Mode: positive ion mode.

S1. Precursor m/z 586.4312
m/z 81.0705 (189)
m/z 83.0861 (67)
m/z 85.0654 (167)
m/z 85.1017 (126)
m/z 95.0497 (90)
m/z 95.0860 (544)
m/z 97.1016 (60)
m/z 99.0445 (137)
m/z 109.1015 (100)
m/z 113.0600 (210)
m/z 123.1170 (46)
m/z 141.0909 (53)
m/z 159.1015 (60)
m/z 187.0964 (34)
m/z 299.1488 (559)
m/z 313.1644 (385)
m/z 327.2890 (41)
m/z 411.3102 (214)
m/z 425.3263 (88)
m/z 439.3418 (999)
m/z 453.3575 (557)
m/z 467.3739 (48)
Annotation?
Tentative composition C32H60NO8+. Retention time: 396 s.
Peaks: 81.0705 = C6H9+ | 83.0861 = C6H11+ | 85.0654 = C5H9O+ | 85.1017 = C6H13+ | 95.0497 = C6H7O+ | 95.0860 = C7H11+ | 97.1016 = C7H13+ | 99.0445 = C5H7O2+ | 109.1015 = C8H13+ | 113.0600 = C6H9O2+ | 123.1170 = C9H15+ | 141.0909 = C8H13O2+ | 159.1015 = C8H15O3+ | 299.1488 = C15H23O6+ | 313.1644 = C16H25O6+ | 327.2890 = C20H39O3+ | 411.3102 = C24H43O5+ | 425.3263 = C25H45O5+ | 439.3418 = C26H47O5+ | 453.3575 = C27H49O5+ | 467.3739 = C28H51O5+

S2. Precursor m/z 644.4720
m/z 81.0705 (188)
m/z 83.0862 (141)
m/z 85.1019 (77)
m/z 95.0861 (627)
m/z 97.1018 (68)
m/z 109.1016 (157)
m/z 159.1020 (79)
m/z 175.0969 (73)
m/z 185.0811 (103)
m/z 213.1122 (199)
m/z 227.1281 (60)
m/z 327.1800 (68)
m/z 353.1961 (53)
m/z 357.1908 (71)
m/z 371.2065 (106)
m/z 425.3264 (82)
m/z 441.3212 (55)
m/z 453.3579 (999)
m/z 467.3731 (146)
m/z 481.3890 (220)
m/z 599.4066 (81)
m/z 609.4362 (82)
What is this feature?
Tentative composition C35H66NO9+. Retention time: 398 s.
Peaks: 81.0705 = C6H9+ | 83.0862 = C6H11+ | 85.1019 = C6H13+ | 95.0861 = C7H11+ | 97.1018 = C7H13+ | 109.1016 = C8H13+ | 159.1020 = C8H15O3+ | 175.0969 = C8H15O4+ | 185.0811 = C9H13O4+ | 213.1122 = C11H17O4+ | 227.1281 = C12H19O4+ | 327.1800 = C17H27O6+ | 353.1961 = C19H29O6+ | 357.1908 = C18H29O7+ | 371.2065 = C19H31O7+ | 425.3264 = C25H45O5+ | 441.3212 = C25H45O6+ | 453.3579 = C27H49O5+ | 467.3731 = C28H51O5+ | 481.3890 = C29H53O5+ | 609.4362 = C35H61O8+ (loss of H2O + NH3)

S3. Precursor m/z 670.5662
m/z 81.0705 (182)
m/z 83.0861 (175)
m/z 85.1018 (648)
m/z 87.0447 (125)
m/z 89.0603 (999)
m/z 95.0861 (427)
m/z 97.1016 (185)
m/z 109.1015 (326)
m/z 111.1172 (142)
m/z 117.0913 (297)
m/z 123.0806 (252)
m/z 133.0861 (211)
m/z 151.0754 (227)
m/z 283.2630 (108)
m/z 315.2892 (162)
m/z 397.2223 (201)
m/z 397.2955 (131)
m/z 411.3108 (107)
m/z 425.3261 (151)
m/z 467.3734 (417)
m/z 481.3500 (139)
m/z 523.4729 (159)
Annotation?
Small ions: 111.1172 C8H15+, 109.1015 C8H13+, 97.1016 C7H13+, 95.0861 C7H11+, 89.0603 C4H9O2+, 87.0447 C4H7O2+, 85.1018 C6H13+, 83.0861 C6H11+, 81.0705 C6H9+. Often a marker: 89.0603 (polyethylene glycol unit); isomers are possible. Retention time: 400 s.

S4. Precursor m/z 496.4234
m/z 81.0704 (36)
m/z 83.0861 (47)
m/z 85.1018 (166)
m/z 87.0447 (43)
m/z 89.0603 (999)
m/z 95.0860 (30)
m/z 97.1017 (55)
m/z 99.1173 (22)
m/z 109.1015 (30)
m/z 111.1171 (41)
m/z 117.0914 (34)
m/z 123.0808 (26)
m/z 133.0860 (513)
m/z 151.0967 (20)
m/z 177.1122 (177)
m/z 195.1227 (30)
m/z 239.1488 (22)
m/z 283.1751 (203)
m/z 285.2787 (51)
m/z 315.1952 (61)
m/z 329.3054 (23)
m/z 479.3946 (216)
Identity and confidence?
Tentatively 3,6,9,12,15,18-Hexaoxadotriacontan-1-ol, CCCCCCCCCCCCCCOCCOCCOCCOCCOCCOCCO or a related isomer (C26H54O7, [M+NH4]+). Class: Organooxygen compounds. (p = 0.59). Retention time: 400 s.
Peaks: 83.0861 = C6H11+ | 85.1018 = C6H13+ | 87.0447 = C4H7O2+ | 97.1017 = C7H13+ | 111.1171 = C8H15+ | 283.1751 = C12H27O7+ | 479.3946 = C26H55O7+ (loss of NH3)
Possible structures for C26H54O7 [M+NH4]+ (probability): 3,6,9,12,15,18-Hexaoxadotriacontan-1-ol, CCCCCCCCCCCCCCOCCOCCOCCOCCOCCOCCO: 59% | not listed: 41%

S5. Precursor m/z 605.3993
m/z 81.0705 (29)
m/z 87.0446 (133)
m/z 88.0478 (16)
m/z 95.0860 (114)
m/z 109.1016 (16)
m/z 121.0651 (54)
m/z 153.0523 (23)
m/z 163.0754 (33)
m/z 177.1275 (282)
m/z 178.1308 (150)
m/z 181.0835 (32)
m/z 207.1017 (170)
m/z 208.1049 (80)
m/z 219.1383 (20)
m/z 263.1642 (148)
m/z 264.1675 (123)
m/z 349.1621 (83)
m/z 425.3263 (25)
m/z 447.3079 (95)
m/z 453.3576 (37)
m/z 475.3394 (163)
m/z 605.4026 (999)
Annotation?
Likely formula C33H58O8 ([M+Na]+, ion C33H58NaO8+). (p = 0.76). Retention time: 399 s.
Peaks: 81.0705 = C6H9+ | 87.0446 = C4H7O2+ | 95.0860 = C7H11+ | 109.1016 = C8H13+ | 121.0651 = C8H9O+ | 153.0523 = C6H10NaO3+ | 163.0754 = C10H11O2+ | 177.1275 = C12H17O+ | 181.0835 = C8H14NaO3+ | 207.1017 = C12H15O3+ | 219.1383 = C14H19O2+ | 349.1621 = C17H26NaO6+ | 447.3079 = C25H44NaO5+ | 475.3394 = C27H48NaO5+ | 605.4026 = precursor

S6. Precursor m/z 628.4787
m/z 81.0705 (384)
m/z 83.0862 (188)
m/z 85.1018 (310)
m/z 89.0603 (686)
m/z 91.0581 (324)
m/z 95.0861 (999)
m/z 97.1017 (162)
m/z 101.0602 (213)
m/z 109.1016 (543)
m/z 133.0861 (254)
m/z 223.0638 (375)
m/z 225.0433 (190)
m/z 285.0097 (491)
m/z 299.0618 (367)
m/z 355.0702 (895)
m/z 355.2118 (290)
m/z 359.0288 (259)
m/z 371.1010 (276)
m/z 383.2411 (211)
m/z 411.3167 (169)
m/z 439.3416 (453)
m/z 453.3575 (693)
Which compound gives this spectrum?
Likely formula C35H62O8 ([M+NH4]+, ion C35H66NO8+). (p = 0.73). Retention time: 400 s.
Peaks: 81.0705 = C6H9+ | 83.0862 = C6H11+ | 85.1018 = C6H13+ | 95.0861 = C7H11+ | 97.1017 = C7H13+ | 101.0602 = C5H9O2+ | 109.1016 = C8H13+ | 355.2118 = C19H31O6+ | 439.3416 = C26H47O5+ | 453.3575 = C27H49O5+
Possible structures for C35H62O8 [M+NH4]+ (probability): CCCCCCCCCCC(O)C1CCC(C(O)CCC(O)C2CCC(CCCCCC(O)CC3=CC(C)OC3=O)O2)O1: 14% | not listed: 86%

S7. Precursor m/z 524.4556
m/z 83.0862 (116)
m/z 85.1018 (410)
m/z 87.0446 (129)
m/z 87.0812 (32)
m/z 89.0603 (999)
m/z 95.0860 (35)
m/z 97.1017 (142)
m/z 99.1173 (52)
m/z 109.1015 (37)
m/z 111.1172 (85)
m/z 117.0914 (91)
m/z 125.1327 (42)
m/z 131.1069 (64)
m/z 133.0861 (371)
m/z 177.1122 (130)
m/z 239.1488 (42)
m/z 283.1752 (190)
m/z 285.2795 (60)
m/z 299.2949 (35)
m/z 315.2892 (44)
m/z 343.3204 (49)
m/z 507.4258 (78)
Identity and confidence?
Tentatively CCCCCCCCCCCCCCCCOCCOCCOCCOCCOCCOCCO or a related isomer (C28H58O7, [M+NH4]+). (p = 0.54). Retention time: 399 s.
Peaks: 83.0862 = C6H11+ | 85.1018 = C6H13+ | 87.0446 = C4H7O2+ | 97.1017 = C7H13+ | 99.1173 = C7H15+ | 111.1172 = C8H15+ | 117.0914 = C6H13O2+ | 125.1327 = C9H17+ | 131.1069 = C7H15O2+ | 239.1488 = C10H23O6+ | 283.1752 = C12H27O7+ | 285.2795 = C18H37O2+ | 507.4258 = C28H59O7+ (loss of NH3)
Possible structures for C28H58O7 [M+NH4]+ (probability): CCCCCCCCCCCCCCCCOCCOCCOCCOCCOCCOCCO: 54% | not listed: 46%

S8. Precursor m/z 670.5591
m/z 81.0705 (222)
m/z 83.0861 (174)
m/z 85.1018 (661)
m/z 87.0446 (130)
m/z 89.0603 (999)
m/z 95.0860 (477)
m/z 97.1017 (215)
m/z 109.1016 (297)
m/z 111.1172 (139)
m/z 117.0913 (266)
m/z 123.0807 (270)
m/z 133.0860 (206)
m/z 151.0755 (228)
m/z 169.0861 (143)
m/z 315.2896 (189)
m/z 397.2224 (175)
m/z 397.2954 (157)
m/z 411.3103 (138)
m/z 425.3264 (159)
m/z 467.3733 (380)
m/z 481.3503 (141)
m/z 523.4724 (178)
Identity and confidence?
Tentative composition C39H76NO7+. Retention time: 398 s.
Peaks: 81.0705 = C6H9+ | 83.0861 = C6H11+ | 85.1018 = C6H13+ | 87.0446 = C4H7O2+ | 95.0860 = C7H11+ | 97.1017 = C7H13+ | 109.1016 = C8H13+ | 111.1172 = C8H15+ | 117.0913 = C6H13O2+ | 123.0807 = C8H11O+ | 151.0755 = C9H11O2+ | 169.0861 = C9H13O3+ | 315.2896 = C19H39O3+ | 397.2954 = C23H41O5+ | 411.3103 = C24H43O5+ | 425.3264 = C25H45O5+ | 467.3733 = C28H51O5+ | 523.4724 = C33H63O4+

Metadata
Instrument: Q Exactive
Study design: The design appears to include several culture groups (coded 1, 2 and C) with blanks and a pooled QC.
Run type: blank
Study: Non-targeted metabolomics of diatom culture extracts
Keywords: Diatom, Exometabolome, Environmental Metabolomics
Accession: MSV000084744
